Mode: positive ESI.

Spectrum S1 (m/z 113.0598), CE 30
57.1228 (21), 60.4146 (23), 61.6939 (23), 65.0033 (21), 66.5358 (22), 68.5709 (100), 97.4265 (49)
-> Best ion formula, uncertain: C6H9O2+. This ion alone may not settle the call. Much of the strong signal is not assigned to this ion. The spectrum may be mixed. Eluted at 301 s.

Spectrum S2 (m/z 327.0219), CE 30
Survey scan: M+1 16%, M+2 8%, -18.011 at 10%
70.0656 (6), 72.0811 (3), 84.0809 (4), 86.0964 (4), 87.0441 (3), 89.0597 (72), 98.9841 (59), 103.0389 (12, C4H7O3+), 116.0705 (5), 133.0858 (37), 162.0119 (18, C7H4N3S+), 174.9921 (15), 177.1123 (12), 190.0069 (10), 233.0129 (76, C9H5N4O2S+ (C2H6O2S lost)), 234.0177 (6), 237.0948 (5), 246.0196 (4), 247.0290 (7, C10H7N4O2S+ (CH4O2S lost)), 251.0005 (6), 261.0078 (81), 262.0130 (7), 264.9852 (4, C9H5N4O2S2+ (C2H6O2 lost)), 280.0085 (5), 282.1817 (3), 283.1752 (46), 309.0110 (100, C11H9N4O3S2+ (H2O lost)), 310.0141 (6)
-> [M+H]+ of C11H10N4O4S2; best candidate, uncertain: Hirudonucleodisulfide b, CSc1c(C(O)CO)sc2nc3[nH]c(=O)[nH]c(=O)c3nc12. Estimated probability 0.57. Eluted at 297 s.
Ranked candidates for C11H10N4O4S2 [M+H]+: Hirudonucleodisulfide b, CSc1c(C(O)CO)sc2nc3[nH]c(=O)[nH]c(=O)c3nc12, p=57% | not listed, p=43%

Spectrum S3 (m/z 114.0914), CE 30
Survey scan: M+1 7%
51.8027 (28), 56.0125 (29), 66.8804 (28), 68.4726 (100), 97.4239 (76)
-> Best ion formula, uncertain: C6H12NO+. This scan alone may not settle the call. Much of the strong signal is not assigned to this ion. Eluted at 302 s.

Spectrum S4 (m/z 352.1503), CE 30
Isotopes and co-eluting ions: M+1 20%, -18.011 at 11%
56.0502 (4, C3H6N+), 70.0656 (8, C4H8N+), 72.0813 (7, C4H10N+), 84.0447 (28, C4H6NO+), 84.0810 (24, C5H10N+), 85.0843 (4), 86.0967 (15, C5H12N+), 96.0442 (14, C5H6NO+), 102.0548 (50, C4H8NO2+), 113.0712 (4), 120.0807 (100, C8H10N+), 121.0844 (5), 124.0392 (20, C6H6NO2+), 129.1023 (5, C6H13N2O+), 130.0860 (4, C6H12NO2+), 136.0754 (22, C8H10NO+), 141.0656 (65, C6H9N2O2+), 142.0499 (4, C6H8NO3+), 143.1176 (5, C7H15N2O+), 159.0764 (79, C6H11N2O3+), 166.0862 (92, C9H12NO2+), 187.0712 (87, C7H11N2O4+), 207.1131 (11, C11H15N2O2+), 223.1527 (9), 231.1136 (16, C13H15N2O2+), 235.1076 (7, C12H15N2O3+), 259.1072 (4, C14H15N2O3+ (C2H7NO3 lost)), 277.1187 (6, C14H17N2O4+ (C2H5NO2 lost))
-> Tentatively Gly-Glu-Phe, NCC(=O)NC(CCC(=O)O)C(=O)NC(Cc1ccccc1)C(=O)O or a related isomer (C16H21N3O6, [M+H]+). Likely class: Carboxylic acids and derivatives. Estimated probability 0.66. Eluted at 299 s.
Ranked candidates for C16H21N3O6 [M+H]+: Gly-Glu-Phe, NCC(=O)NC(CCC(=O)O)C(=O)NC(Cc1ccccc1)C(=O)O, p=66% | Glu-Gly-Phe, NC(CCC(=O)O)C(=O)NCC(=O)NC(Cc1ccccc1)C(=O)O, p=4% | not listed, p=30%

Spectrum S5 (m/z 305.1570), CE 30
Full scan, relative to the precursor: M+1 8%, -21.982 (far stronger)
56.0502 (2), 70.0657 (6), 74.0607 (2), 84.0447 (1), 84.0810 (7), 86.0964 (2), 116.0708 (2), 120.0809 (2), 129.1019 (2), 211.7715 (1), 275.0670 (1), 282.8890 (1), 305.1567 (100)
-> [M+H]+ of C17H21NO4; probably fenoterol, CC(Cc1ccc(O)cc1)NCC(O)c1cc(O)cc(O)c1 or a near isomer. The selected precursor is its M+1 isotope peak. Estimated probability 0.77. Eluted at 300 s.

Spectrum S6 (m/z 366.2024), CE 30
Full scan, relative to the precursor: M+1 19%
55.0547 (2), 59.0129 (2), 70.0656 (8, C4H8N+), 72.0812 (50, C4H10N+), 84.0447 (2), 84.0810 (12, C5H10N+), 86.0965 (11, C5H12N+), 102.0551 (2), 110.0714 (3), 116.0701 (3), 120.0444 (8, C7H6NO+), 120.0807 (100, C8H10N+), 129.1020 (2), 161.9630 (2), 169.8226 (2), 219.1490 (36, C13H19N2O+), 229.1191 (4, C10H17N2O4+), 247.1441 (31, C14H19N2O2+), 249.1237 (10, C13H17N2O3+), 263.2620 (2), 267.1329 (7, C13H19N2O4+ (C5H9NO lost)), 306.9586 (2), 348.1938 (11), 351.1693 (2)
-> Tentatively Val-Phe-Thr, CC(C)C(N)C(=O)NC(Cc1ccccc1)C(=O)NC(C(=O)O)C(C)O or a related isomer (C18H27N3O5, [M+H]+). Likely class: Polypeptides. Estimated probability 0.67. Eluted at 303 s.
Ranked candidates for C18H27N3O5 [M+H]+: Val-Phe-Thr, CC(C)C(N)C(=O)NC(Cc1ccccc1)C(=O)NC(C(=O)O)C(C)O, p=67% | not listed, p=33%

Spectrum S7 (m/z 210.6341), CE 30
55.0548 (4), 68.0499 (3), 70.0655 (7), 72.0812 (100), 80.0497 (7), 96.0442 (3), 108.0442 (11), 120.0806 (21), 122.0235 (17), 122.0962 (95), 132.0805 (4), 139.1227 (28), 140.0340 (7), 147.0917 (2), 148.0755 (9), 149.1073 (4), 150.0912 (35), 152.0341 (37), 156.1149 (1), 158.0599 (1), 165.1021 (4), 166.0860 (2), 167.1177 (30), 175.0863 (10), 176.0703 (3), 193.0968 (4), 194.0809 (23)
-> No confident match or formula. The spectrum may be mixed. Eluted at 293 s.

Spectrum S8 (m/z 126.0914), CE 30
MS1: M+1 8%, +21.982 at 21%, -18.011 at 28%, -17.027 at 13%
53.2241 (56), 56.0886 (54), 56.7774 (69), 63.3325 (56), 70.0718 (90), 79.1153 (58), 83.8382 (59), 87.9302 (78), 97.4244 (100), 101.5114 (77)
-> The ion is C7H12NO+. Much of the strong signal is not assigned to this ion. Eluted at 294 s.

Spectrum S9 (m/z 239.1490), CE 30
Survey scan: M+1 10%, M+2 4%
57.0705 (2), 67.0545 (3), 84.0810 (5), 87.0442 (4), 89.0597 (100, C4H9O2+ (*CCOCCO)), 95.0853 (3), 98.0961 (2), 117.0545 (7, C5H9O3+), 126.0913 (6), 130.0864 (5), 133.0857 (39), 151.0961 (4), 187.1030 (2), 193.0973 (3), 195.1211 (2), 214.1775 (2), 239.1487 (7, precursor)
-> Likely pentaethylene glycol, OCCOCCOCCOCCOCCO (C10H22O6, [M+H]+). Likely class: Organooxygen compounds. Estimated probability 0.87. Eluted at 300 s.
Ranked candidates for C10H22O6 [M+H]+: pentaethylene glycol, OCCOCCOCCOCCOCCO, p=87% | not listed, p=13%

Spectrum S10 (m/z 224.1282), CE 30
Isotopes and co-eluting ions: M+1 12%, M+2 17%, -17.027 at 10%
58.0657 (13, C3H8N+), 60.0814 (9, C3H10N+), 73.0288 (2, C3H5O2+), 74.0321 (2), 79.0545 (11, C6H7+), 80.0497 (3, C5H6N+), 84.0809 (8, C5H10N+), 86.0965 (6, C5H12N+), 91.0542 (4, C7H7+), 93.0699 (35, C7H9+), 95.0490 (3, C6H7O+), 119.0494 (4, C8H7O+), 121.0646 (17, C8H9O+), 134.0964 (20, C9H12N+ (C3H6O3 lost)), 136.1120 (21, C9H14N+ (C3H4O3 lost)), 152.0345 (3, C7H6NO3+ (C5H12 lost)), 153.1387 (4), 155.9745 (5), 156.9834 (2), 161.1073 (17), 165.0546 (41, C9H9O3+ (C3H9N lost)), 177.9565 (5), 179.1181 (2), 181.1339 (3), 197.1285 (5), 200.9723 (5), 208.0604 (2), 224.1282 (100, precursor)
-> The ion is C12H18NO3+. This scan alone may not settle the call. Estimated probability 0.98. Eluted at 295 s.

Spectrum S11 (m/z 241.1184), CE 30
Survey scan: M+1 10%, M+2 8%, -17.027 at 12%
70.9547 (5), 84.0808 (33, C5H10N+), 84.9482 (5), 86.0966 (4, C5H12N+), 127.0389 (12, C6H7O3+), 129.1014 (6, C6H13N2O+), 130.0858 (9, C6H12NO2+), 134.0962 (100, C9H12N+), 178.0861 (51, C10H12NO2+ (CH5NO2 lost)), 197.1284 (45, C10H17N2O2+ (CO2 lost)), 198.1121 (10, C10H16NO3+ (HNCO lost)), 205.0973 (22, C11H13N2O2+ (2 H2O lost)), 224.0912 (12, C11H14NO4+ (NH3 lost)), 241.1193 (13, precursor)
-> Ion C11H17N2O4+, likely [M+H]+ of C11H16N2O4; structure open. Likely class: Carboxylic acids and derivatives. This scan alone may not settle the call. Estimated probability 0.85. Eluted at 299 s.
Ranked candidates for C11H16N2O4 [M+H]+: NC(CCCCn1cccc1C(=O)O)C(=O)O (in silico), p=11% | not listed, p=89%

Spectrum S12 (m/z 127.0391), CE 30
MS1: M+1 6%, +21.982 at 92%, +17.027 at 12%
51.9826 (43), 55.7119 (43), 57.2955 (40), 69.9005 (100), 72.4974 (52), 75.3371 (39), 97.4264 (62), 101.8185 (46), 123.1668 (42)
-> Best ion formula, uncertain: C6H7O3+. Much of the strong signal is not assigned to this ion. Eluted at 298 s.

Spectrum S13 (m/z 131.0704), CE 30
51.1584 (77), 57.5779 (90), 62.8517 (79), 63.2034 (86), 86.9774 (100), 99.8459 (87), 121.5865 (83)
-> Best ion formula, uncertain: C6H11O3+. This scan alone may not settle the call. Much of the strong signal is not assigned to this ion. The spectrum may be mixed. Eluted at 299 s.

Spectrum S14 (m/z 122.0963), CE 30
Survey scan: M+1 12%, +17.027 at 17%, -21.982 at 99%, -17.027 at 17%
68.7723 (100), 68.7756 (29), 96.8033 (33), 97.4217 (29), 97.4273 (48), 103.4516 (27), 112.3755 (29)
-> The ion is C8H12N+. May be an in-source fragment. Much of the strong signal is not assigned to this ion. Eluted at 294 s.

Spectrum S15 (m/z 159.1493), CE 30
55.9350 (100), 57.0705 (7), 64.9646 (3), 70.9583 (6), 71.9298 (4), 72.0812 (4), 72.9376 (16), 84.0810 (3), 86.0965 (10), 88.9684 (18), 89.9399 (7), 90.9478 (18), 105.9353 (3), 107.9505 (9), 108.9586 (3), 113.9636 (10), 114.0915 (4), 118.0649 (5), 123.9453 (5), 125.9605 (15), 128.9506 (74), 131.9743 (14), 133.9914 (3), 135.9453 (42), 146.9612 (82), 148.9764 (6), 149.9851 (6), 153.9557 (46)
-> Reads as inorganic or metal-containing ion. Estimated probability 0.80. The spectrum may be mixed. Eluted at 294 s.

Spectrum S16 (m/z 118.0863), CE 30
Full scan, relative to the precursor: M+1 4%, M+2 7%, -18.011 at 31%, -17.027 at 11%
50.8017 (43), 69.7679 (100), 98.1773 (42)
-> The ion is C5H12NO2+. This scan alone may not settle the call. Much of the strong signal is not assigned to this ion. Eluted at 299 s.

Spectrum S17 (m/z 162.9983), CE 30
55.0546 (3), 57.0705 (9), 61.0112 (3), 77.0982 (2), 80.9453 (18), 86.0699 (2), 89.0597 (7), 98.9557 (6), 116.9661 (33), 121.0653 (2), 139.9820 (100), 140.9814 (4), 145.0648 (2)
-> Reads as inorganic or metal-containing ion. Estimated probability 0.80. The spectrum may be mixed. Eluted at 292 s.

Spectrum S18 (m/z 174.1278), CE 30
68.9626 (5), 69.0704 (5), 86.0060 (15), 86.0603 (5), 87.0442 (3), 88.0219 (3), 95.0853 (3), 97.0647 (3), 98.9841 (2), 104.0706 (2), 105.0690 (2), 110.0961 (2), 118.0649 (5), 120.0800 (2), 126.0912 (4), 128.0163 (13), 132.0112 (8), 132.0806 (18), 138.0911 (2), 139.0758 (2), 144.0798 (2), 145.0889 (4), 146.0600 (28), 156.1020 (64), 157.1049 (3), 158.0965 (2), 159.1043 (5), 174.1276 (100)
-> The ion is C12H16N+. The spectrum may be mixed. Eluted at 300 s.

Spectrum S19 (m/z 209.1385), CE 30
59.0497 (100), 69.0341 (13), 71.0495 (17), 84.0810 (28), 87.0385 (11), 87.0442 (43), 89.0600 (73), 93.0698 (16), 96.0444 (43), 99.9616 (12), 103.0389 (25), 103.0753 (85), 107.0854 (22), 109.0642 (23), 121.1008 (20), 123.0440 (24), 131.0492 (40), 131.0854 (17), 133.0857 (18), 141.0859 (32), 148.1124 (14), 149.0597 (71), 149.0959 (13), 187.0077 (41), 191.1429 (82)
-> Low-mass fragments fit 103.0753 C5H11O2+, 96.0444 C5H6NO+, 89.0600 C4H9O2+, 84.0810 C5H10N+, 59.0497 C3H7O+. Often a marker: 89.0600 (polyethylene glycol unit), 84.0810 (lysine or pipecolate immonium); isomers are possible. The spectrum may be mixed. Eluted at 300 s.

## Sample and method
MS platform: Thermo Scientific Q Exactive Plus
Repository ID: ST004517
